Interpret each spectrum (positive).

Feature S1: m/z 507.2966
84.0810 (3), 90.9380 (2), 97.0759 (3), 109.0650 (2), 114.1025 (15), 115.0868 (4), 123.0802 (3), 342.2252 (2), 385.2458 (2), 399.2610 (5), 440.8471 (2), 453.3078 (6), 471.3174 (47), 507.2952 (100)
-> Small ions: 115.0868 C5H11N2O+, 97.0759 C5H9N2+, 84.0810 C5H10N+. Retention time: 2.5 min.

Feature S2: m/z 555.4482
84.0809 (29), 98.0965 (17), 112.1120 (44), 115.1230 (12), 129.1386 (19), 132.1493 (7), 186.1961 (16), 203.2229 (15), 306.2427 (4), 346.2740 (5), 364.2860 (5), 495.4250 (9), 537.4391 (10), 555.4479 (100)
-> Likely formula C30H58N4O5 ([M+H]+, ion C30H59N4O5+). Estimated probability 0.85. Retention time: 2.5 min.
Peak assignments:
555.4479: C30H59N4O5+ precursor
537.4391: C30H57N4O4+
495.4250: C28H55N4O3+
364.2860: C22H38NO3+
306.2427: C19H32NO2+
203.2229: C10H27N4+
186.1961: C10H24N3+
132.1493: C6H18N3+
129.1386: C7H17N2+
115.1230: C6H15N2+
112.1120: C7H14N+
98.0965: C6H12N+
84.0809: C5H10N+

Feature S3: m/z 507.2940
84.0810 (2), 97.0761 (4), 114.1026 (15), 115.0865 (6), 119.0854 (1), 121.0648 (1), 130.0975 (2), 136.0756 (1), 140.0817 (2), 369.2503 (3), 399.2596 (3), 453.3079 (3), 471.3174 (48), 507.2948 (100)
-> Precursor loses HCl to 471.3174. Small ions: 115.0865 C5H11N2O+, 97.0761 C5H9N2+. Retention time: 2.5 min.

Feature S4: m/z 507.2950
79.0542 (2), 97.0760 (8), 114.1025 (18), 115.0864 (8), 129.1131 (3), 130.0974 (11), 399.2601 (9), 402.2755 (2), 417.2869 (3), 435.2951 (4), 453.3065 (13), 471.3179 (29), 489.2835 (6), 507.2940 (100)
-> Ion formula probably C28H43O8+. The call may need more than this one scan. Retention time: 2.6 min.

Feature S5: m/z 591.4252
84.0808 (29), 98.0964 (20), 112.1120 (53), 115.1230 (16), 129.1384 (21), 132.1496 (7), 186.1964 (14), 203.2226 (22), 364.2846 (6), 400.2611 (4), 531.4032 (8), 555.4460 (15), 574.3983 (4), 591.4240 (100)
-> Precursor loses HCl to 555.4460, C2H4O2 to 531.4032. Small ions: 132.1496 C6H18N3+, 129.1384 C7H17N2+, 115.1230 C6H15N2+, 112.1120 C7H14N+, 98.0964 C6H12N+, 84.0808 C5H10N+. Often a marker: 84.0808 (lysine or pipecolate immonium); isomers are possible. Retention time: 2.6 min.

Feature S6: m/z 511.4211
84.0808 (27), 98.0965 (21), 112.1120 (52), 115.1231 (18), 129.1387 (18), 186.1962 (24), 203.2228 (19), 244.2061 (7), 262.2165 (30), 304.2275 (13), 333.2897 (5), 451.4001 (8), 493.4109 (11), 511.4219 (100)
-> Likely formula C28H54N4O4 ([M+H]+, ion C28H55N4O4+). Estimated probability 0.80. Retention time: 2.6 min.
Peak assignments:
511.4219: C28H55N4O4+ precursor
493.4109: C28H53N4O3+
451.4001: C26H51N4O2+
333.2897: C21H37N2O+
262.2165: C17H28NO+
244.2061: C17H26N+
203.2228: C10H27N4+
186.1962: C10H24N3+
129.1387: C7H17N2+
115.1231: C6H15N2+
112.1120: C7H14N+
98.0965: C6H12N+
84.0808: C5H10N+

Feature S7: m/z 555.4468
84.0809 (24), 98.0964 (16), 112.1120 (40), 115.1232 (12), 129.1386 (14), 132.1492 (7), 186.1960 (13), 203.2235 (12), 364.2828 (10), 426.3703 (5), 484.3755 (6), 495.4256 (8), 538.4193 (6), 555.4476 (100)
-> Likely formula C30H58N4O5 ([M+H]+, ion C30H59N4O5+). Estimated probability 0.85. Retention time: 2.7 min.
Peak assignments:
555.4476: C30H59N4O5+ precursor
538.4193: C30H56N3O5+
495.4256: C28H55N4O3+
484.3755: C26H50N3O5+
203.2235: C10H27N4+
186.1960: C10H24N3+
132.1492: C6H18N3+
129.1386: C7H17N2+
115.1232: C6H15N2+
112.1120: C7H14N+
98.0964: C6H12N+
84.0809: C5H10N+

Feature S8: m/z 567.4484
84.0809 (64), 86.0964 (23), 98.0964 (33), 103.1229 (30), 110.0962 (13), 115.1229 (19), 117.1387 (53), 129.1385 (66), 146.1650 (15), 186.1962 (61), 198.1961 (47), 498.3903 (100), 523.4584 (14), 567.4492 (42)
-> Precursor loses CO2 to 523.4584. Small ions: 146.1650 C7H20N3+, 129.1385 C7H17N2+, 117.1387 C6H17N2+, 115.1229 C6H15N2+, 110.0962 C7H12N+, 103.1229 C5H15N2+, 98.0964 C6H12N+, 86.0964 C5H12N+, 84.0809 C5H10N+. Often a marker: 86.0964 (leucine or isoleucine immonium), 84.0809 (lysine or pipecolate immonium); isomers are possible. Formula candidates: C31H59N4O5+ (score 0.11, explains 100%). Retention time: 2.7 min.

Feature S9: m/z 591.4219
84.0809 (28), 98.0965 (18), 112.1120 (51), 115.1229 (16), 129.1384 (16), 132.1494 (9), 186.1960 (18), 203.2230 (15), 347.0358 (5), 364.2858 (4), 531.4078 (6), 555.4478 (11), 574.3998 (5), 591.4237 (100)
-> Small ions: 132.1494 C6H18N3+, 129.1384 C7H17N2+, 115.1229 C6H15N2+, 112.1120 C7H14N+, 98.0965 C6H12N+, 84.0809 C5H10N+. Often a marker: 84.0809 (lysine or pipecolate immonium); isomers are possible. Retention time: 2.7 min.

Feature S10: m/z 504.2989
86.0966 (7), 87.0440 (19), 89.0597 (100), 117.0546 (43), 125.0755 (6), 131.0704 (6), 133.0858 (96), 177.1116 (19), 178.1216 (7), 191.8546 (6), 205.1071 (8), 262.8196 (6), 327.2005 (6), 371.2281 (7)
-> Likely formula C21H42O12 ([M+NH4]+, ion C21H46NO12+). Likely class: Carboxylic acids and derivatives. This scan alone may not settle the call. Estimated probability 0.90. Retention time: 2.7 min.
Peak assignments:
371.2281: C16H35O9+
327.2005: C14H31O8+
205.1071: C9H17O5+
178.1216: C11H16NO+
177.1116: C8H17O4+
133.0858: C6H13O3+
131.0704: C6H11O3+
117.0546: C5H9O3+
89.0597: C4H9O2+
87.0440: C4H7O2+
Ranked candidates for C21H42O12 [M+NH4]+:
O=C(O)CCOCCOCCOCCOCCOCCOCCOCCOCCOCCO 13%
COC(=O)COCCOCCOCCOCCOCCOCCOCCOCCOCCO 6%
none of these 81%

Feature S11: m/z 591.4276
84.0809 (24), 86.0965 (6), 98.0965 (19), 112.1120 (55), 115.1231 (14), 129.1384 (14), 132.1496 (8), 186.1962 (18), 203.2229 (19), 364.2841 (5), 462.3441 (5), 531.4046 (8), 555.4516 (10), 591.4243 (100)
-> Precursor loses HCl to 555.4516, C2H4O2 to 531.4046. Small ions: 132.1496 C6H18N3+, 129.1384 C7H17N2+, 115.1231 C6H15N2+, 112.1120 C7H14N+, 98.0965 C6H12N+, 86.0965 C5H12N+, 84.0809 C5H10N+. Often a marker: 84.0809 (lysine or pipecolate immonium); isomers are possible. Retention time: 2.8 min.

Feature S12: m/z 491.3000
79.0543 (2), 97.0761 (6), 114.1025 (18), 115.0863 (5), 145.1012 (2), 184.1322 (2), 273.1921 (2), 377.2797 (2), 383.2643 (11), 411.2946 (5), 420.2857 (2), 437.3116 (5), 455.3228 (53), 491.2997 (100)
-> Precursor loses HCl to 455.3228. Small ions: 115.0863 C5H11N2O+, 97.0761 C5H9N2+. Retention time: 2.8 min.

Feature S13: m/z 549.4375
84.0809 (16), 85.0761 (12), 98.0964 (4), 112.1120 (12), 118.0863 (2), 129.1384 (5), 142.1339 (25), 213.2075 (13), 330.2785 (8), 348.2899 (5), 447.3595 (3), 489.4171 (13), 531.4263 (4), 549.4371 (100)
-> Ion formula probably C31H57N4O4+. Estimated probability 0.72. Retention time: 2.8 min.
Peak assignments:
549.4371: C31H57N4O4+ precursor
531.4263: C31H55N4O3+
489.4171: C29H53N4O2+
447.3595: C27H47N2O3+
348.2899: C22H38NO2+
330.2785: C22H36NO+
213.2075: C11H25N4+
142.1339: C7H16N3+
129.1384: C7H17N2+
118.0863: C5H12NO2+
112.1120: C7H14N+
98.0964: C6H12N+
85.0761: C4H9N2+
84.0809: C5H10N+

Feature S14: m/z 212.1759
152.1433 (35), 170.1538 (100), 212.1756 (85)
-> Likely formula C11H21N3O ([M+H]+, ion C11H22N3O+). Estimated probability 0.82. Retention time: 2.9 min.
Peak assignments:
212.1756: C11H22N3O+ precursor
170.1538: C10H20NO+
152.1433: C10H18N+

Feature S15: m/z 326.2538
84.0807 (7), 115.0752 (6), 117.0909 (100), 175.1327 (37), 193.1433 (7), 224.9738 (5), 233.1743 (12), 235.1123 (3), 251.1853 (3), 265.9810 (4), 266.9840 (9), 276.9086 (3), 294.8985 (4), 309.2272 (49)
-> [M+NH4]+ of C15H32O6; a weak lead is PPG (5), CC(O)COC(C)COC(C)COC(C)COC(C)CO or something close to it. Likely class: Organooxygen compounds. Estimated probability 0.56. Retention time: 3.0 min.
Peak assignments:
309.2272: C15H33O6+
233.1743: C12H25O4+
193.1433: C9H21O4+
175.1327: C9H19O3+
117.0909: C6H13O2+
115.0752: C6H11O2+
Ranked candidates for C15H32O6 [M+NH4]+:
PPG (5), CC(O)COC(C)COC(C)COC(C)COC(C)CO 33%
OCCCOCCCOCCCOCCCOCCCO 22%
CC(O)COCC(C)OCC(C)OCC(C)OCC(C)O (in silico) 6%
CC(O)COC(C)COCC(C)OCC(C)OCC(C)O 4%
CC(O)COCC(C)OC(C)COCC(C)OC(C)CO 3%
none of these 32%

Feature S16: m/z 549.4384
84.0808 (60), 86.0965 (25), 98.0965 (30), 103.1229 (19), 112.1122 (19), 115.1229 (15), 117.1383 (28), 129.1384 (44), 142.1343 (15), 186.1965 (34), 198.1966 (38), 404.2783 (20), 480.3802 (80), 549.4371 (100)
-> Ion formula probably C31H57N4O4+. Estimated probability 0.58. Retention time: 3.1 min.
Peak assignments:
549.4371: C31H57N4O4+ precursor
480.3802: C27H50N3O4+
404.2783: C24H38NO4+
198.1966: C11H24N3+
186.1965: C10H24N3+
142.1343: C7H16N3+
129.1384: C7H17N2+
117.1383: C6H17N2+
115.1229: C6H15N2+
112.1122: C7H14N+
103.1229: C5H15N2+
98.0965: C6H12N+
86.0965: C5H12N+
84.0808: C5H10N+

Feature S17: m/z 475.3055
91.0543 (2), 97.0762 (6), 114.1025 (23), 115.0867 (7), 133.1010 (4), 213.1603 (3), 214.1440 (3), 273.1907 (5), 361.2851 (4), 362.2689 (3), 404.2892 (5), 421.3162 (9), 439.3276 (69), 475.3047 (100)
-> Ion formula probably C26H45ClN2NaO2+. Estimated probability 0.51. Retention time: 3.2 min.
Peak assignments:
475.3047: C26H45ClN2NaO2+ precursor
439.3276: C26H44N2NaO2+
133.1010: C10H13+
115.0867: C5H11N2O+
97.0762: C5H9N2+

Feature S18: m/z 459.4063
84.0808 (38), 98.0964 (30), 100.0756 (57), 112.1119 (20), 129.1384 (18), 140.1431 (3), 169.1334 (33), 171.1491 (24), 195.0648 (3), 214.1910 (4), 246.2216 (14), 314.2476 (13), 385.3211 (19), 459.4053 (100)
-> Likely formula C28H50N4O ([M+H]+, ion C28H51N4O+). Estimated probability 0.87. Retention time: 3.2 min.
Peak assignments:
459.4053: C28H51N4O+ precursor
385.3211: C25H41N2O+
314.2476: C21H32NO+
246.2216: C17H28N+
214.1910: C11H24N3O+
171.1491: C9H19N2O+
169.1334: C9H17N2O+
140.1431: C9H18N+
129.1384: C7H17N2+
112.1119: C7H14N+
100.0756: C5H10NO+
98.0964: C6H12N+
84.0808: C5H10N+
Ranked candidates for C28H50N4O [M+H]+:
CCC=CCC=CCC=CCC=CCCC1CC(=O)NCCCNCCCCNCCCN1 (in silico) 10%
O=C1CC(CCCCCCCCCc2ccccc2)NCCCNCCCCNCCCN1 (in silico) 4%
none of these 86%

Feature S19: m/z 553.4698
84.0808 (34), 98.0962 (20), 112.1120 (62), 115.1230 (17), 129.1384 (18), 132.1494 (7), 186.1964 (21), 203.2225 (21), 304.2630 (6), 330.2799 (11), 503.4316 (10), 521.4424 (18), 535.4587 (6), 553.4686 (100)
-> Likely formula C31H60N4O4 ([M+H]+, ion C31H61N4O4+). Estimated probability 0.85. Retention time: 3.3 min.
Peak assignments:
553.4686: C31H61N4O4+ precursor
535.4587: C31H59N4O3+
521.4424: C30H57N4O3+
503.4316: C30H55N4O2+
304.2630: C20H34NO+
203.2225: C10H27N4+
186.1964: C10H24N3+
132.1494: C6H18N3+
129.1384: C7H17N2+
115.1230: C6H15N2+
112.1120: C7H14N+
98.0962: C6H12N+
84.0808: C5H10N+

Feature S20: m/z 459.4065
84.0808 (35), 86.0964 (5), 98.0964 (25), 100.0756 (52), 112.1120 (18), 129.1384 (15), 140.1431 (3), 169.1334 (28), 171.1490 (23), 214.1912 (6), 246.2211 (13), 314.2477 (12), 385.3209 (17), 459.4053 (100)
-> Likely formula C28H50N4O ([M+H]+, ion C28H51N4O+). Estimated probability 0.87. Retention time: 3.3 min.
Peak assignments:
459.4053: C28H51N4O+ precursor
385.3209: C25H41N2O+
314.2477: C21H32NO+
246.2211: C17H28N+
214.1912: C11H24N3O+
171.1490: C9H19N2O+
169.1334: C9H17N2O+
140.1431: C9H18N+
129.1384: C7H17N2+
112.1120: C7H14N+
100.0756: C5H10NO+
98.0964: C6H12N+
86.0964: C5H12N+
84.0808: C5H10N+
Ranked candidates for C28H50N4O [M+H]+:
CCC=CCC=CCC=CCC=CCCC1CC(=O)NCCCNCCCCNCCCN1 (in silico) 10%
O=C1CC(CCCCCCCCCc2ccccc2)NCCCNCCCCNCCCN1 (in silico) 4%
none of these 86%

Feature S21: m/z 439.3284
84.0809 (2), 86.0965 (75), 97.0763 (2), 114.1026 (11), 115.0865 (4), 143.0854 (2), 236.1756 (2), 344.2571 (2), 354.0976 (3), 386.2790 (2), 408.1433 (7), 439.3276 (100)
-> Likely formula C23H42N4O4 ([M+H]+, ion C23H43N4O4+). This scan alone may not settle the call. Estimated probability 0.86. Retention time: 3.3 min.
Peak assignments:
439.3276: C23H43N4O4+ precursor
115.0865: C5H11N2O+
114.1026: C5H12N3+
86.0965: C5H12N+

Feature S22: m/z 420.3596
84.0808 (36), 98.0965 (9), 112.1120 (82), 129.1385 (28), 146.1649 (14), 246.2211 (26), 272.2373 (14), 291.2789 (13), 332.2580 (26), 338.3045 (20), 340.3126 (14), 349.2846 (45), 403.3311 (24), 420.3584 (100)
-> Likely formula C25H45N3O2 ([M+H]+, ion C25H46N3O2+). Estimated probability 0.77. Retention time: 3.4 min.
Peak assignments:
420.3584: C25H46N3O2+ precursor
403.3311: C25H43N2O2+
349.2846: C21H37N2O2+
338.3045: C21H40NO2+
332.2580: C21H34NO2+
291.2789: C19H35N2+
272.2373: C19H30N+
246.2211: C17H28N+
146.1649: C7H20N3+
129.1385: C7H17N2+
112.1120: C7H14N+
98.0965: C6H12N+
84.0808: C5H10N+

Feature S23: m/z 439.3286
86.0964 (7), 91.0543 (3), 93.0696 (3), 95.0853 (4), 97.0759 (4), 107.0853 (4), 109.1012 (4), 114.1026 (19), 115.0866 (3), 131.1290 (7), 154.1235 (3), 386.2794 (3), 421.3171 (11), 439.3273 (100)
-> Ion formula probably C23H43N4O4+. Estimated probability 0.69. Retention time: 3.4 min.
Peak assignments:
439.3273: C23H43N4O4+ precursor
421.3171: C23H41N4O3+
386.2794: C23H36N3O2+
154.1235: C9H16NO+
131.1290: C5H15N4+
115.0866: C5H11N2O+
114.1026: C5H12N3+
109.1012: C8H13+
107.0853: C8H11+
97.0759: C5H9N2+
95.0853: C7H11+
93.0696: C7H9+
91.0543: C7H7+
86.0964: C5H12N+

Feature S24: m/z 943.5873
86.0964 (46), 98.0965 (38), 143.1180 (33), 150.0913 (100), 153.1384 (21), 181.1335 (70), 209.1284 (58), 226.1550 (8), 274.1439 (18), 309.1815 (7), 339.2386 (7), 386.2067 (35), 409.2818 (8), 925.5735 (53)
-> Precursor loses H2O to 925.5735. Small ions: 153.1384 C9H17N2+, 98.0965 C6H12N+, 86.0964 C5H12N+. Often a marker: 86.0964 (leucine or isoleucine immonium); isomers are possible. Retention time: 3.7 min.

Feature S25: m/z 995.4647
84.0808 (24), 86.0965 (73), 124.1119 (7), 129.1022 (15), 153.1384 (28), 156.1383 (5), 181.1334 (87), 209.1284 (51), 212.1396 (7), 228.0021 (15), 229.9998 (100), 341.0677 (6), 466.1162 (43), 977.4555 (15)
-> Precursor loses H2O to 977.4555. Small ions: 153.1384 C9H17N2+, 124.1119 C8H14N+, 86.0965 C5H12N+, 84.0808 C5H10N+. Often a marker: 86.0965 (leucine or isoleucine immonium), 84.0808 (lysine or pipecolate immonium); isomers are possible. Retention time: 3.7 min.

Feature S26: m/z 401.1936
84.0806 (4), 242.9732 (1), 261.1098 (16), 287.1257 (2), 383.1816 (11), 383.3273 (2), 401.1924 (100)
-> Precursor loses H2O to 383.1816. Small ions: 84.0806 C5H10N+. Often a marker: 84.0806 (lysine or pipecolate immonium); isomers are possible. Retention time: 3.7 min.

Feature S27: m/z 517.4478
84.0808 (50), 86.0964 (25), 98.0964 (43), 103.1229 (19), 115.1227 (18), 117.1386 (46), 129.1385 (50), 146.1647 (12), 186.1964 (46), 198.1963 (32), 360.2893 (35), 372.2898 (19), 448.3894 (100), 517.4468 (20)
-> Small ions: 146.1647 C7H20N3+, 129.1385 C7H17N2+, 117.1386 C6H17N2+, 115.1227 C6H15N2+, 103.1229 C5H15N2+, 98.0964 C6H12N+, 86.0964 C5H12N+, 84.0808 C5H10N+. Often a marker: 86.0964 (leucine or isoleucine immonium), 84.0808 (lysine or pipecolate immonium); isomers are possible. Formula candidates: C31H57N4O2+ (score 0.14, explains 100%). Retention time: 3.7 min.

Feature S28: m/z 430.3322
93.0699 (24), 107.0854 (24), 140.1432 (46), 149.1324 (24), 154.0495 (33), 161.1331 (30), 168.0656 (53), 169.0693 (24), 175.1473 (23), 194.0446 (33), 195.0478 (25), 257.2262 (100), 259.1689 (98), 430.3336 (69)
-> Ion formula probably C27H44NO3+. Estimated probability 0.81. Retention time: 3.8 min.
Peak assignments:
430.3336: C27H44NO3+ precursor
259.1689: C17H23O2+
257.2262: C19H29+
175.1473: C13H19+
168.0656: C8H10NO3+
161.1331: C12H17+
154.0495: C7H8NO3+
149.1324: C11H17+
140.1432: C9H18N+
107.0854: C8H11+
93.0699: C7H9+

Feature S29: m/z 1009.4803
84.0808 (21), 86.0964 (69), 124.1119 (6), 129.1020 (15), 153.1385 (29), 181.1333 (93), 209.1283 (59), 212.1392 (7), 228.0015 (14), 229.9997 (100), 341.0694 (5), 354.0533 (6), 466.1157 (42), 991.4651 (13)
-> Precursor loses H2O to 991.4651. Small ions: 153.1385 C9H17N2+, 124.1119 C8H14N+, 86.0964 C5H12N+, 84.0808 C5H10N+. Often a marker: 86.0964 (leucine or isoleucine immonium), 84.0808 (lysine or pipecolate immonium); isomers are possible. Retention time: 3.8 min.

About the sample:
Sample origin: Tunicata
Acquired on: Q Exactive
Preparation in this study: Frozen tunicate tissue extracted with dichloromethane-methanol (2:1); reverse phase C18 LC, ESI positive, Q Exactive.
Sample: extract: dichloromethane-methanol (2:1); method: C18 reverse phase, ESI positive, Q Exactive; material: tunicate tissue
Dataset: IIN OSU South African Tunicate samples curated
